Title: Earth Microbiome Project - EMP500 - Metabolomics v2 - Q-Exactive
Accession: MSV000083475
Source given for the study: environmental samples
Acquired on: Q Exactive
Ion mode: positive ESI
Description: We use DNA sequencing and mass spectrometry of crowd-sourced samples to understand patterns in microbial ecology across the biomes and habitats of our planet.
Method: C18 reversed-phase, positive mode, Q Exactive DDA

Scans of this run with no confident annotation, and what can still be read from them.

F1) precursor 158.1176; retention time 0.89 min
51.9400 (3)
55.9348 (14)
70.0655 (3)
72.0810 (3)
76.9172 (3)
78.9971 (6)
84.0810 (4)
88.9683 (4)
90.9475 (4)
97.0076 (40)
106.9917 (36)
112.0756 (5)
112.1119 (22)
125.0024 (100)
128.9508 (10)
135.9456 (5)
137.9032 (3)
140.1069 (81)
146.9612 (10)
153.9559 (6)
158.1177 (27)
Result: The ion is C8H16NO2+. Some main peaks are unassigned, so the spectrum may be mixed.

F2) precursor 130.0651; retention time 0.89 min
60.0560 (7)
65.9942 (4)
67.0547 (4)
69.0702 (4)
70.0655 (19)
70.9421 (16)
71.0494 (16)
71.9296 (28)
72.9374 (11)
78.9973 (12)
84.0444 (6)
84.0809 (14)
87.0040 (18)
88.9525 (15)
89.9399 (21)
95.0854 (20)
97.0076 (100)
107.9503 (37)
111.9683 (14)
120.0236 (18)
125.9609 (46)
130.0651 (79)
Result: Best ion formula, uncertain: C9H8N+. Some main peaks are unassigned, so the spectrum may be mixed.

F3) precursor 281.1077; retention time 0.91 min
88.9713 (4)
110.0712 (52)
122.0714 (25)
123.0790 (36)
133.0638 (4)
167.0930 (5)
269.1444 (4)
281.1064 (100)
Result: C12H17N4O2S+; most likely C12H16N4O2S as [M+H]+. No structure assigned. Estimated probability 0.73.
Structure candidates, most likely first: Cc1ncc(Cn2c(C)c(CCO)sc2=O)c(N)n1 as [M+H]+, p=0.42; Cc1ncc(C[n+]2csc(C(O)CO)c2C)c(N)n1 as [M]+, p=0.05; none of these, p=0.53
Peak formulas, by exact mass: 281.1064: precursor; 167.0930: C7H11N4O+; 123.0790: C6H9N3+•; 122.0714: C6H8N3+; 110.0712: C5H8N3+

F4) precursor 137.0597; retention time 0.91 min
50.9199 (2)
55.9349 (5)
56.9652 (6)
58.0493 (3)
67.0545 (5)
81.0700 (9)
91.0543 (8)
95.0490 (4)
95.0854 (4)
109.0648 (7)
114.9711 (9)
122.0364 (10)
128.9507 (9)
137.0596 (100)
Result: C8H9O2+; most likely C8H8O2 as [M+H]+. No structure assigned. Estimated probability 0.71.
Structure candidates for C8H8O2 [M+H]+, most likely first: Phenylacetic acid, O=C(O)Cc1ccccc1, p=0.13; none of these, p=0.87
Peak formulas, by exact mass: 137.0596: precursor; 122.0364: C7H6O2+•; 109.0648: C7H9O+ (CO lost); 95.0490: C6H7O+ (C2H2O lost); 91.0543: C7H7+ (CH2O2 lost); 81.0700: C6H9+ (C2O2 lost); 67.0545: C5H7+ (C3H2O2 lost)

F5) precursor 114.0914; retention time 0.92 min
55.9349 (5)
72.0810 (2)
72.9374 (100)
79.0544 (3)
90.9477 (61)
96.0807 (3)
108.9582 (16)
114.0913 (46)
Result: Best ion formula, uncertain: C6H12NO+. Some main peaks are unassigned, so the spectrum may be mixed.

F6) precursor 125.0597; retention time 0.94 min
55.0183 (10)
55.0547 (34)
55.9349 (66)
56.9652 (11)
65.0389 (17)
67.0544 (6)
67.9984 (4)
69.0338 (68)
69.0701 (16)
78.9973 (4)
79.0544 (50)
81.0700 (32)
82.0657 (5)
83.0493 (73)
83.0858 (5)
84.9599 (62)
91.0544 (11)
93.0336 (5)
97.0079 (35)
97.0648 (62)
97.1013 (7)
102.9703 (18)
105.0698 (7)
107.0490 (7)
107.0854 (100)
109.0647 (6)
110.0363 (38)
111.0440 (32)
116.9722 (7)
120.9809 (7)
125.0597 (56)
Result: C7H9O2+; most likely C7H8O2 as [M+H]+. No structure assigned. Estimated probability 0.74.
Peak formulas, by exact mass: 125.0597: precursor; 111.0440: C6H7O2+ (CH2 lost); 110.0363: C6H6O2+•; 107.0490: C7H7O+ (H2O lost); 97.0648: C6H9O+ (CO lost); 93.0336: C6H5O+ (CH4O lost); 83.0493: C5H7O+ (C2H2O lost); 81.0700: C6H9+ (CO2 lost); 79.0544: C6H7+ (CH2O2 lost); 69.0701: C5H9+ (C2O2 lost); 69.0338: C4H5O+ (C3H4O lost); 67.0544: C5H7+ (C2H2O2 lost); 65.0389: C5H5+ (C2H4O2 lost); 55.0547: C4H7+ (C3H2O2 lost); 55.0183: C3H3O+ (C4H6O lost)

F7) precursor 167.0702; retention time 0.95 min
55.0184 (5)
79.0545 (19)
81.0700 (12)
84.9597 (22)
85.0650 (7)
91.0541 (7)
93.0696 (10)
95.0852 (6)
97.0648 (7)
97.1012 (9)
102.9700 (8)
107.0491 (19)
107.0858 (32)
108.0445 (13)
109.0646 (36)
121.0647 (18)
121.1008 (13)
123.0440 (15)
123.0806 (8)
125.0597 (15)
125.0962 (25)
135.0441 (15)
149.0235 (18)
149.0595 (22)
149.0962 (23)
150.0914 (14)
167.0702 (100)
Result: C9H11O3+; most likely C9H10O3 as [M+H]+. No structure assigned. Estimated probability 0.78.
Peak formulas, by exact mass: 167.0702: precursor; 149.0595: C9H9O2+ (H2O lost); 135.0441: C8H7O2+ (CH4O lost); 125.0597: C7H9O2+ (C2H2O lost); 123.0806: C8H11O+ (CO2 lost); 123.0440: C7H7O2+ (C2H4O lost); 121.0647: C8H9O+ (CH2O2 lost); 109.0646: C7H9O+ (C2H2O2 lost); 107.0491: C7H7O+ (C2H4O2 lost); 97.0648: C6H9O+ (C3H2O2 lost); 95.0852: C7H11+ (C2O3 lost); 93.0696: C7H9+ (C2H2O3 lost); 91.0541: C7H7+ (C2H4O3 lost); 85.0650: C5H9O+ (C4H2O2 lost); 81.0700: C6H9+ (C3H2O3 lost); 79.0545: C6H7+ (C3H4O3 lost); 55.0184: C3H3O+

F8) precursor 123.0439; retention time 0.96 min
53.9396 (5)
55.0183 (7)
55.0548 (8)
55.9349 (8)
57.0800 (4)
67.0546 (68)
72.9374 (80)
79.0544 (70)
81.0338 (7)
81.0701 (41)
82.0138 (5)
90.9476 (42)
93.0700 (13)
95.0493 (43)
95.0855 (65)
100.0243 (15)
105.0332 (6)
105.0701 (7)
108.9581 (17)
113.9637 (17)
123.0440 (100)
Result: C7H7O2+; most likely C7H6O2 as [M+H]+. No structure assigned.

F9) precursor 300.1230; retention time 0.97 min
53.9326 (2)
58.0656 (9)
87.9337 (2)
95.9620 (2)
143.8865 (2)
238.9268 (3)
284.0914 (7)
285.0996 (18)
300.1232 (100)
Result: C17H18NO4+; most likely C17H17NO4 as [M+H]+. No structure assigned. Estimated probability 0.70.
Peak formulas, by exact mass: 300.1232: precursor; 285.0996: C16H15NO4+•; 284.0914: C16H14NO4+ (CH4 lost); 58.0656: C3H8N+

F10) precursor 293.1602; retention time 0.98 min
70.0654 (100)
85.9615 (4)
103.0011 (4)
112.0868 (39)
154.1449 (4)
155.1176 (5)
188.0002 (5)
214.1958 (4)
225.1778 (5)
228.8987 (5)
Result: Small ions: 112.0868 C5H10N3+, 70.0654 C4H8N+. Often a marker: 70.0654 (proline immonium); isomers are possible. Formula candidates: C14H21N4O3+ 0.17.

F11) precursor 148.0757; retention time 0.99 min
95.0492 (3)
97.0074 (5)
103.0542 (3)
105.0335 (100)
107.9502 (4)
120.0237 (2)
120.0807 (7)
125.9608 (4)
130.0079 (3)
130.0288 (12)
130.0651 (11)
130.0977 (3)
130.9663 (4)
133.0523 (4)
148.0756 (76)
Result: C9H10NO+; most likely C9H9NO as [M+H]+. No structure assigned. Estimated probability 0.73.
Peak formulas, by exact mass: 148.0756: precursor; 130.0651: C9H8N+ (H2O lost); 120.0807: C8H10N+ (CO lost); 105.0335: C7H5O+ (C2H5N lost)

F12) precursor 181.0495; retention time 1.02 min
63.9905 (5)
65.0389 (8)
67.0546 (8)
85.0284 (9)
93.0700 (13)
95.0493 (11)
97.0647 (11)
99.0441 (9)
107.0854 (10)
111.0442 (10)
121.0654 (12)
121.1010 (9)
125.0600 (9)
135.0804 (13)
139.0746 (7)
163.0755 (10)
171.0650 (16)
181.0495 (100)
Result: Best ion formula, uncertain: C9H9O4+. Estimated probability 0.89.
Peak formulas, by exact mass: 181.0495: precursor; 125.0600: C7H9O2+ (C2O2 lost); 111.0442: C6H7O2+ (C3H2O2 lost); 99.0441: C5H7O2+ (C4H2O2 lost); 97.0647: C6H9O+ (C3O3 lost); 95.0493: C6H7O+ (C3H2O3 lost); 93.0700: C7H9+ (C2O4 lost); 85.0284: C4H5O2+ (C5H4O2 lost); 67.0546: C5H7+; 65.0389: C5H5+

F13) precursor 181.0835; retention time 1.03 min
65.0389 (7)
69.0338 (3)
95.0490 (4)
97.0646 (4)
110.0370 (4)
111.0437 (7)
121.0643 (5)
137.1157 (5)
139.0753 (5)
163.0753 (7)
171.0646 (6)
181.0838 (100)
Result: Best ion formula, uncertain: C8H14NaO3+. This scan alone may not settle the call. Estimated probability 0.85.
Peak formulas, by exact mass: 181.0838: precursor; 139.0753: C8H11O2+ (H3NaO lost); 121.0643: C8H9O+ (H5NaO2 lost); 111.0437: C6H7O2+ (C2H7NaO lost); 97.0646: C6H9O+ (C2H5NaO2 lost); 95.0490: C6H7O+ (C2H7NaO2 lost); 69.0338: C4H5O+; 65.0389: C5H5+

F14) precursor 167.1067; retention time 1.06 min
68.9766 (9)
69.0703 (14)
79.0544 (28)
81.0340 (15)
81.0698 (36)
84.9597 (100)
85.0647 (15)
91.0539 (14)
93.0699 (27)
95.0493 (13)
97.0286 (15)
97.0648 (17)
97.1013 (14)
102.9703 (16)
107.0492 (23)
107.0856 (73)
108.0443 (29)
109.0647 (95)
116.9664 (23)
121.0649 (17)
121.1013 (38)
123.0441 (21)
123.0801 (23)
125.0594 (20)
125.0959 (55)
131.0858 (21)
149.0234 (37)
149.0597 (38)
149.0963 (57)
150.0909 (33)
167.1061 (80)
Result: The ion is C10H15O2+. Estimated probability 1.00.
Peak formulas, by exact mass: 167.1061: precursor; 149.0963: C10H13O+ (H2O lost); 131.0858: C10H11+ (2 H2O lost); 125.0959: C8H13O+ (C2H2O lost); 125.0594: C7H9O2+ (C3H6 lost); 123.0801: C8H11O+ (C2H4O lost); 123.0441: C7H7O2+ (C3H8 lost); 121.0649: C8H9O+ (C2H6O lost); 109.0647: C7H9O+ (C3H6O lost); 107.0856: C8H11+ (C2H4O2 lost); 107.0492: C7H7O+ (C3H8O lost); 97.1013: C7H13+ (C3H2O2 lost); 97.0648: C6H9O+ (C4H6O lost); 97.0286: C5H5O2+ (C5H10 lost); 95.0493: C6H7O+ (C4H8O lost); 93.0699: C7H9+ (C3H6O2 lost); 91.0539: C7H7+ (C3H8O2 lost); 85.0647: C5H9O+ (C5H6O lost); 81.0698: C6H9+ (C4H6O2 lost); 81.0340: C5H5O+ (C5H10O lost); 79.0544: C6H7+ (C4H8O2 lost); 69.0703: C5H9+ (C5H6O2 lost)

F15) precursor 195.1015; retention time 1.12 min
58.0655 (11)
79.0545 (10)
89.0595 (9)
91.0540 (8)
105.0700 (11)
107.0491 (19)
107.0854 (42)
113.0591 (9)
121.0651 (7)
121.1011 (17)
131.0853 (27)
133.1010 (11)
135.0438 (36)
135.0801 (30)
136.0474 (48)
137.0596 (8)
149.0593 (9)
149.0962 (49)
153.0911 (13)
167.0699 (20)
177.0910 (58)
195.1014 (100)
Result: C11H15O3+; most likely C11H14O3 as [M+H]+. No structure assigned. Estimated probability 0.88.
Structure candidates for C11H14O3 [M+H]+, most likely first: Galiellalactone, CC1C=C2C(=O)OC3CCC(C1)C23O, p=0.19; Dehydrololiolide, (R)-, CC1(C)CC(=O)CC2(C)OC(=O)C=C12, p=0.06; 4a,5-dimethyl-4,5,6,7-tetrahydroisochromene-1,3-dione, CC1CCC=C2C(=O)OC(=O)CC21C, p=0.04; 8-methyl-2-oxatricyclo[6.3.0.01,5]undecane-3,9-dione, CC12CCC3CC(=O)OC31CCC2=O, p=0.03; none of these, p=0.68
Peak formulas, by exact mass: 195.1014: precursor; 177.0910: C11H13O2+ (H2O lost); 167.0699: C9H11O3+ (C2H4 lost); 153.0911: C9H13O2+ (C2H2O lost); 149.0962: C10H13O+ (CH2O2 lost); 149.0593: C9H9O2+ (C2H6O lost); 137.0596: C8H9O2+ (C3H6O lost); 135.0801: C9H11O+ (C2H4O2 lost); 135.0438: C8H7O2+ (C3H8O lost); 133.1010: C10H13+ (CH2O3 lost); 131.0853: C10H11+ (CH2O2 + H2O lost); 121.0651: C8H9O+ (C3H6O2 lost); 113.0591: C6H9O2+ (C5H6O lost); 107.0854: C8H11+ (C3H4O3 lost); 107.0491: C7H7O+ (C4H8O2 lost); 105.0700: C8H9+ (C3H6O3 lost); 91.0540: C7H7+; 79.0545: C6H7+

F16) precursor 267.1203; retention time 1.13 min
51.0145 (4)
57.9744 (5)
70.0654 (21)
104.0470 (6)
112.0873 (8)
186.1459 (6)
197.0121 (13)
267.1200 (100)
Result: Small ions: 112.0873 C5H10N3+, 70.0654 C4H8N+. Often a marker: 70.0654 (proline immonium); isomers are possible.
